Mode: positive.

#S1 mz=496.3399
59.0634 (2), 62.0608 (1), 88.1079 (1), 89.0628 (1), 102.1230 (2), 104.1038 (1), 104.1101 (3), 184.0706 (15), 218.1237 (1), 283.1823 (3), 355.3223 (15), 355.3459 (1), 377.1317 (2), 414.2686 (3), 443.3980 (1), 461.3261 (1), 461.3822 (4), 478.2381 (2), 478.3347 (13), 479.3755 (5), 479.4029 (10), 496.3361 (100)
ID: Ion formula probably C24H51NO7P+. It comes off at 181 s.

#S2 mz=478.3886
88.0791 (2), 88.1125 (76, C5H14N+), 149.0234 (4, C8H5O3+), 155.1381 (3), 442.2197 (3), 443.3403 (3), 460.3706 (2), 461.2787 (2), 461.3238 (6), 461.3577 (3), 461.3993 (2), 478.3901 (100, C29H52NO4+ precursor)
ID: Composition C29H52NO4+; not identified further. This scan alone may not settle the call. Confidence 0.94. It comes off at 185 s.

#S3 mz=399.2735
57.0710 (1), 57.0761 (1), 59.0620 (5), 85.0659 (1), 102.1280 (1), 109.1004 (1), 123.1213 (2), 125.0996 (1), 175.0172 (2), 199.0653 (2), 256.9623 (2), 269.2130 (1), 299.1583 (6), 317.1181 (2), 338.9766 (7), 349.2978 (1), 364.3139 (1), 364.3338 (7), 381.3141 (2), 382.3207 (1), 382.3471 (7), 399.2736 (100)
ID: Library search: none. Formula: undetermined. Small ions: 109.1004 C8H13+, 102.1280 C6H16N+. It comes off at 187 s.

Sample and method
Source: Mus musculus
Method: positive mode
Health: muscular dystrophy model
Material: tibialis anterior skeletal muscle
Genotype: mdx/mTR mutant
Dataset: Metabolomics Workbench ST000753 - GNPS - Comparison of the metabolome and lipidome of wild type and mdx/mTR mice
Keywords: Metabolomics Workbench, ST000753, MS analysis
